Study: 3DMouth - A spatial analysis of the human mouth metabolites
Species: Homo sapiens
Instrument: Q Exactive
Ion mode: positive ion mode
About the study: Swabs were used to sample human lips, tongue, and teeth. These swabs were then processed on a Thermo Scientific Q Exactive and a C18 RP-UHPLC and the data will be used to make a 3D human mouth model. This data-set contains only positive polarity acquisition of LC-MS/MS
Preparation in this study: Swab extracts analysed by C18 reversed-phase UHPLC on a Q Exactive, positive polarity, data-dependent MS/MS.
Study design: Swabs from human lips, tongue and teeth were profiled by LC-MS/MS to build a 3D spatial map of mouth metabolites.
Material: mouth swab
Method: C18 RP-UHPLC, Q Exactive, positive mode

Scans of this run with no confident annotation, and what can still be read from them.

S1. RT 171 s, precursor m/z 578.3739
103.0756; 100 C5H11O2+ | 89.0601; 92 C4H9O2+ | 133.0858; 61 | 147.1013; 37 C7H15O3+ | 177.1119; 17 C8H17O4+ |
87.0445; 11 C4H7O2+ | 561.3462; 7 C25H53O13+ (loss of NH3) | 300.0860; 6 | 104.0789; 5 | 578.3741; 5 C25H56NO13+ precursor
Assignment: Likely COCCOCCOCCOCCOCCOCCOCCOCCOCCOCCOCCOCCO (C25H52O13, [M+NH4]+). Class: Organooxygen compounds.
Ranked candidates for C25H52O13 [M+NH4]+: COCCOCCOCCOCCOCCOCCOCCOCCOCCOCCOCCOCCO, p=0.70; other, p=0.30

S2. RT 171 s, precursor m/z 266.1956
103.0756; 100 C5H11O2+ | 87.0445; 26 C4H7O2+ | 193.0969; 20 | 129.0909; 17 C7H13O2+ | 89.0601; 16 C4H9O2+ |
147.1014; 15 C7H15O3+ | 85.0652; 13 C5H9O+ | 133.0858; 8 | 249.1688; 7 C12H25O5+ (loss of NH3) | 104.0789; 7
Assignment: Tentative composition C12H28NO5+.
Ranked candidates for C12H24O5 [M+NH4]+: 3-[2-[2-[2-(2-methoxyethoxy)ethoxy]ethoxy]ethoxy]prop-1-ene, C=CCOCCOCCOCCOCCOC, p=0.28; other, p=0.72

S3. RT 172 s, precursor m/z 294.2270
294.2271; 100 C14H32NO5+ precursor | 103.0757; 50 C5H11O2+ | 87.0446; 26 C4H7O2+ | 133.0875; 23 | 177.0658; 21 |
89.0611; 21 C4H9O2+ | 163.0525; 15 | 83.0860; 14 C6H11+ | 101.0601; 13 C5H9O2+ | 211.1111; 11
Assignment: C14H32NO5+; most likely C14H28O5 as [M+NH4]+. No structure assigned. This scan alone may not settle the call.

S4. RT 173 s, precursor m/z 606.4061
103.0756; 100 C5H11O2+ | 89.0601; 86 C4H9O2+ | 133.0858; 67 | 606.4047; 45 C27H60NO13+ precursor | 147.1034; 41 C7H15O3+ |
177.1120; 21 C8H17O4+ | 87.0453; 14 C4H7O2+ | 561.3474; 12 C25H53O13+ (loss of C2H7N) | 287.1520; 6 | 104.0801; 6
Assignment: C27H60NO13+; most likely C27H56O13 as [M+NH4]+. No structure assigned.
Ranked candidates for C27H56O13 [M+NH4]+: CCOCCOCCOCCOCCOCCOCCOCCOCCOCCOCCOCCOCCOC, p=0.40; CCCOCCOCCOCCOCCOCCOCCOCCOCCOCCOCCOCCOCCO, p=0.06; other, p=0.54

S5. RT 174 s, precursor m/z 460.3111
103.0756; 100 C5H11O2+ | 147.1014; 36 C7H15O3+ | 460.3108; 11 C20H46NO10+ precursor | 89.0601; 6 C4H9O2+ | 104.0789; 6 |
133.0858; 4 | 148.1047; 3 | 443.2841; 2
Assignment: Likely COCCOCCOCCOCCOCCOCCOCCOCCOCCOC (C20H42O10, [M+NH4]+).
Ranked candidates for C20H42O10 [M+NH4]+: COCCOCCOCCOCCOCCOCCOCCOCCOCCOC, p=0.74; other, p=0.26

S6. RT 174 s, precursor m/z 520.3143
103.0756; 100 C5H11O2+ | 147.0469; 32 C6H11O2S+ | 147.1013; 28 C7H15O3+ | 191.0730; 18 C8H15O3S+ | 95.0162; 12 C2H7O2S+ |
235.0990; 9 | 104.0789; 6 | 165.0576; 6 C6H13O3S+ | 121.0316; 5 C4H9O2S+ | 135.0471; 5 C5H11O2S+
Assignment: Tentative composition C22H50NO10S+.

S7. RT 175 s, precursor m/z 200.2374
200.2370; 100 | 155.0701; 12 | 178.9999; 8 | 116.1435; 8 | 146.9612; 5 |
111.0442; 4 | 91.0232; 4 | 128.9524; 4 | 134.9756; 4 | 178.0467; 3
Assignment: Tentative composition C13H30N+. This scan alone may not settle the call.

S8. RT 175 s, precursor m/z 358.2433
89.0601; 100 C4H9O2+ | 103.0768; 92 C5H11O2+ | 133.0859; 66 | 149.0708; 56 | 123.0933; 54 |
192.0765; 38 | 341.2165; 37 C15H33O8+ (loss of NH3) | 147.1015; 34 C7H15O3+ | 177.1120; 22 C8H17O4+ | 193.0805; 17
Assignment: C15H36NO8+; most likely C15H32O8 as [M+NH4]+. No structure assigned.
Ranked candidates for C15H32O8 [M+NH4]+: COCCOCCOCCOCCOCCOCCOCCO, p=0.44; other, p=0.56
